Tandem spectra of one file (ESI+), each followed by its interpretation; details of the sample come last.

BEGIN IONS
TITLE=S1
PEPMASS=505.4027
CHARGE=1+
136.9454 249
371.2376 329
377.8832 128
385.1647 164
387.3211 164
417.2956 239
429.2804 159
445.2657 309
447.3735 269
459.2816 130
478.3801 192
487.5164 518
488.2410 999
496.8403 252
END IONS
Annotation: Best ion formula, uncertain: C30H53N2O4+. A better scan would help confirm this. Some main peaks are unassigned, so the spectrum may be mixed. It comes off at 16.0 min.

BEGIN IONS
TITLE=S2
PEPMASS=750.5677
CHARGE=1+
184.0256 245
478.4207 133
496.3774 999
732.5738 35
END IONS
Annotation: Best ion formula, uncertain: C40H81NO9P+. A better scan would help confirm this. It comes off at 16.0 min.
Assigned peaks: 496.3774 C25H55NO6P+ | 184.0256 C7H6NO5+

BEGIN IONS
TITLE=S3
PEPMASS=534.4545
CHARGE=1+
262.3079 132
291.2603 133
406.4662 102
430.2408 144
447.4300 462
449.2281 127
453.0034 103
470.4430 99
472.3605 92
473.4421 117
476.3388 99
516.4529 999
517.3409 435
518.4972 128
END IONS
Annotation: Best ion formula, uncertain: C33H60NO4+. Some main peaks are unassigned, so the spectrum may be mixed. It comes off at 16.0 min.

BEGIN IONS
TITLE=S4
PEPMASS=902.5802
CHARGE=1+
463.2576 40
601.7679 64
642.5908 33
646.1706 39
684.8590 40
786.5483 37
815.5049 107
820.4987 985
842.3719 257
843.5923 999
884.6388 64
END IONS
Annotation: Best ion formula, uncertain: C47H85NO13P+. A better scan would help confirm this. It comes off at 16.0 min.

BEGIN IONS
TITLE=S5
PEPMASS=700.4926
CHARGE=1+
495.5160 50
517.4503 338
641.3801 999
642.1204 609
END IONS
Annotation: Best ion formula, uncertain: C36H72NNaO8P+. A better scan would help confirm this. Some main peaks are unassigned, so the spectrum may be mixed. It comes off at 16.1 min.

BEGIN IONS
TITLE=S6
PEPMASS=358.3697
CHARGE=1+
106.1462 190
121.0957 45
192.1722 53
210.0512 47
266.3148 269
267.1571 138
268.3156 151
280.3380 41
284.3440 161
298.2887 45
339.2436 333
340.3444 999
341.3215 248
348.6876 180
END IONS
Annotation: Best ion formula, uncertain: C22H48NO2+. It comes off at 16.2 min.

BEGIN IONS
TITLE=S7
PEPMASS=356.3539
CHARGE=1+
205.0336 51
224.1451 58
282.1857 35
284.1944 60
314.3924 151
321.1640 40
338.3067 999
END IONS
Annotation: Best ion formula, uncertain: C22H46NO2+. Some main peaks are unassigned, so the spectrum may be mixed. It comes off at 16.2 min.

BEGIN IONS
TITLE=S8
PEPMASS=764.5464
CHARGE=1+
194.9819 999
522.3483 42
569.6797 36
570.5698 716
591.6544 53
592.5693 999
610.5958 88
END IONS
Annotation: Best ion formula, uncertain: C40H79NO10P+. A better scan would help confirm this. It comes off at 16.3 min.

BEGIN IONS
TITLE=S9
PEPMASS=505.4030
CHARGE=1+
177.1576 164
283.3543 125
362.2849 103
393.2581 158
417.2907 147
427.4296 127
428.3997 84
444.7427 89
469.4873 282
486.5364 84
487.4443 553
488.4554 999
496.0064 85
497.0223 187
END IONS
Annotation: Best ion formula, uncertain: C30H53N2O4+. A better scan would help confirm this. Some main peaks are unassigned, so the spectrum may be mixed. It comes off at 16.4 min.

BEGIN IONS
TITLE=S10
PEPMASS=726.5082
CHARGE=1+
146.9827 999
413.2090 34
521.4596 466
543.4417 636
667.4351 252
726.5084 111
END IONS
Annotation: Ion C38H74NNaO8P+, likely [M+Na]+ of C38H74NO8P; structure open. Likely class: Glycerophospholipids. It comes off at 16.4 min.
Assigned peaks: 726.5084 precursor | 667.4351 C35H65NaO8P+ (C3H9N lost) | 543.4417 C33H60NaO4+ | 521.4596 C33H61O4+ | 146.9827 C2H5NaO4P+

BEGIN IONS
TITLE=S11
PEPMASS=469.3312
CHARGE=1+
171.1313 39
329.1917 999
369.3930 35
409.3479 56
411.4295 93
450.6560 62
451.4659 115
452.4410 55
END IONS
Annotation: Best ion formula, uncertain: C28H46NaO4+. A better scan would help confirm this. Some main peaks are unassigned, so the spectrum may be mixed. It comes off at 16.5 min.

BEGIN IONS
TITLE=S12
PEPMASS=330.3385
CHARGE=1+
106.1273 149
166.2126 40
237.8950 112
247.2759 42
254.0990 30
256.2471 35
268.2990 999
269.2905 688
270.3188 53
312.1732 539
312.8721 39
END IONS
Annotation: The ion is C20H44NO2+. A better scan would help confirm this. Some main peaks are unassigned, so the spectrum may be mixed. It comes off at 16.5 min.

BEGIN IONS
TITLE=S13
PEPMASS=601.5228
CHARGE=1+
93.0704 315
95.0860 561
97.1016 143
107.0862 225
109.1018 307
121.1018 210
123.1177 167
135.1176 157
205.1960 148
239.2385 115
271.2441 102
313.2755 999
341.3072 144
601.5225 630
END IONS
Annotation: Best ion formula, uncertain: C39H69O4+. It comes off at 16.6 min.
Assigned peaks: 601.5225 precursor | 341.3072 C21H41O3+ | 313.2755 C19H37O3+ | 271.2441 C20H31+ | 239.2385 C16H31O+ | 205.1960 C15H25+ | 135.1176 C10H15+ | 123.1177 C9H15+ | 121.1018 C9H13+ | 109.1018 C8H13+ | 107.0862 C8H11+ | 97.1016 C7H13+ | 95.0860 C7H11+ | 93.0704 C7H9+

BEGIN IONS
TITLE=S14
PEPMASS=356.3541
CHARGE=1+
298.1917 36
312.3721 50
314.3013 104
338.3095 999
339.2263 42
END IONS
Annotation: The ion is C22H46NO2+. Some main peaks are unassigned, so the spectrum may be mixed. It comes off at 16.7 min.

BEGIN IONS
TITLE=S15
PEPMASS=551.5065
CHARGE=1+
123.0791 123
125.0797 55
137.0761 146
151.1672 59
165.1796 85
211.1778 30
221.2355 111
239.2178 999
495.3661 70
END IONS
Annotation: The ion is C35H67O4+. A better scan would help confirm this. Some main peaks are unassigned, so the spectrum may be mixed. It comes off at 16.7 min.

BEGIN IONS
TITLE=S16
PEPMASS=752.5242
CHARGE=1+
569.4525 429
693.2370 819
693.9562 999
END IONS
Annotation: Best ion formula, uncertain: C40H76NNaO8P+. Some main peaks are unassigned, so the spectrum may be mixed. It comes off at 16.8 min.

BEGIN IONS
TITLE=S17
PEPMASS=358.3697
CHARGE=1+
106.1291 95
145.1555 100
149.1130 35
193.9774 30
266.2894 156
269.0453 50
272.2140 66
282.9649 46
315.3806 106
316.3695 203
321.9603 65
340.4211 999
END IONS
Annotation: Best ion formula, uncertain: C22H48NO2+. It comes off at 16.8 min.

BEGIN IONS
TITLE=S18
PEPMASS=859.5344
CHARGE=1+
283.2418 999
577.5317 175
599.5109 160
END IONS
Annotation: Ion C43H81NaO13P+, likely [M+Na]+ of C43H81O13P; structure open. A better scan would help confirm this. It comes off at 16.8 min.

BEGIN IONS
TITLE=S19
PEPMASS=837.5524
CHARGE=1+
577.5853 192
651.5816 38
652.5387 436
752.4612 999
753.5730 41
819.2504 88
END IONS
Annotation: Best ion formula, uncertain: C46H79NO10P+. The selected precursor is its M+1 isotope peak. It comes off at 16.8 min.

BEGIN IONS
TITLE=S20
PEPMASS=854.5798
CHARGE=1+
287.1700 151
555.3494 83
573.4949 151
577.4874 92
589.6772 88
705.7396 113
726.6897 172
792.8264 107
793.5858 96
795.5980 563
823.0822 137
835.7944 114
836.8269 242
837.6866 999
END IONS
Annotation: Best ion formula, uncertain: C43H85NO13P+. A better scan would help confirm this. It comes off at 16.9 min.

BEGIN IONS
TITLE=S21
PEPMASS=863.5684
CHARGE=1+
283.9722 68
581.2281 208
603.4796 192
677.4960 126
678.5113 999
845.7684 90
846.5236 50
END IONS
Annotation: Best ion formula, uncertain: C45H84O13P+. Another ion of the same compound would help confirm this. It comes off at 17.1 min.
Assigned peaks: 678.5113 C40H70O8+• | 603.4796 C34H68O6P+

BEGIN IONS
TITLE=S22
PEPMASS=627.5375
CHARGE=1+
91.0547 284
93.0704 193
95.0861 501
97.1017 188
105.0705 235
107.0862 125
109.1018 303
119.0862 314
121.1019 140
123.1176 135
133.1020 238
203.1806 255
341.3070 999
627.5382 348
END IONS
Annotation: Best ion formula, uncertain: C41H71O4+. It comes off at 17.1 min.
Assigned peaks: 627.5382 precursor | 341.3070 C21H41O3+ | 203.1806 C15H23+ | 133.1020 C10H13+ | 123.1176 C9H15+ | 121.1019 C9H13+ | 119.0862 C9H11+ | 109.1018 C8H13+ | 107.0862 C8H11+ | 105.0705 C8H9+ | 97.1017 C7H13+ | 95.0861 C7H11+ | 93.0704 C7H9+ | 91.0547 C7H7+

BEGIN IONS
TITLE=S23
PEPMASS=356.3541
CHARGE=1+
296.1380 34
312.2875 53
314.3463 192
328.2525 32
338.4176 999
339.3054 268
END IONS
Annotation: The ion is C22H46NO2+. Some main peaks are unassigned, so the spectrum may be mixed. It comes off at 17.2 min.

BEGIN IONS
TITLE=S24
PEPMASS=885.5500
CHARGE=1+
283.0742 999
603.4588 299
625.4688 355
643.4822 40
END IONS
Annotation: Best ion formula, uncertain: C45H83NaO13P+. A better scan would help confirm this. It comes off at 17.2 min.
Assigned peaks: 603.4588 C37H64O4P+

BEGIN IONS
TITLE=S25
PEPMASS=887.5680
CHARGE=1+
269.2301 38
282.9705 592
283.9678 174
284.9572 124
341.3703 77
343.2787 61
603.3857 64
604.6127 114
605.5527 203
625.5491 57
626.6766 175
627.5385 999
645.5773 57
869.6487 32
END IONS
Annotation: Likely the lipid PI 38:4 (C47H83O13P, [M+H]+). It comes off at 17.2 min.
Assigned peaks: 627.5385 C41H71O4+ | 605.5527 C39H73O4+ | 282.9705 C3H8O13P+

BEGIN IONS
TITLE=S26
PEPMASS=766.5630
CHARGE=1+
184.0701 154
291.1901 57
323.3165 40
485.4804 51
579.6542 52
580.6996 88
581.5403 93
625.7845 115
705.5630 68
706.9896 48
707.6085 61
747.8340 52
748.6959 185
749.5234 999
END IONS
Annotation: Best ion formula, uncertain: C40H81NO10P+. It comes off at 17.2 min.

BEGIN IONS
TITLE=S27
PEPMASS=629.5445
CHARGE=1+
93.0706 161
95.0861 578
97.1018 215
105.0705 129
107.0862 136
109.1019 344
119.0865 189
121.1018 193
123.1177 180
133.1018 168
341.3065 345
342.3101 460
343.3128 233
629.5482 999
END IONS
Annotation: Low-mass fragments fit 133.1018 C10H13+, 123.1177 C9H15+, 121.1018 C9H13+, 119.0865 C9H11+, 109.1019 C8H13+, 107.0862 C8H11+, 105.0705 C8H9+, 97.1018 C7H13+, 95.0861 C7H11+, 93.0706 C7H9+. No confident formula. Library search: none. It comes off at 17.3 min.

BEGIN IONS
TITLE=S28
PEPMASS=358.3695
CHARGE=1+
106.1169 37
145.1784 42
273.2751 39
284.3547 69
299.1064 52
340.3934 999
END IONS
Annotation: Best ion formula, uncertain: C22H48NO2+. Some main peaks are unassigned, so the spectrum may be mixed. It comes off at 17.4 min.

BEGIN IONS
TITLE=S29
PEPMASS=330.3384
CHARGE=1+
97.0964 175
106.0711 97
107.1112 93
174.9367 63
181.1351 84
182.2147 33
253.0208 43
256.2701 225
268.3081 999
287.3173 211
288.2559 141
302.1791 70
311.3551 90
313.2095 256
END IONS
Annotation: Best ion formula, uncertain: C20H44NO2+. Some main peaks are unassigned, so the spectrum may be mixed. It comes off at 17.6 min.

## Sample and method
Species: Homo sapiens
Instrument: LTQ Orbitrap Velos
Preparation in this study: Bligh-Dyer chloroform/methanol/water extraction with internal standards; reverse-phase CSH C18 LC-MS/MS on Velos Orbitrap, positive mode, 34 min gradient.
Time: 48 h
Strain: HEK293T
Treatment: viral protein M plasmid
Material: cells
Study: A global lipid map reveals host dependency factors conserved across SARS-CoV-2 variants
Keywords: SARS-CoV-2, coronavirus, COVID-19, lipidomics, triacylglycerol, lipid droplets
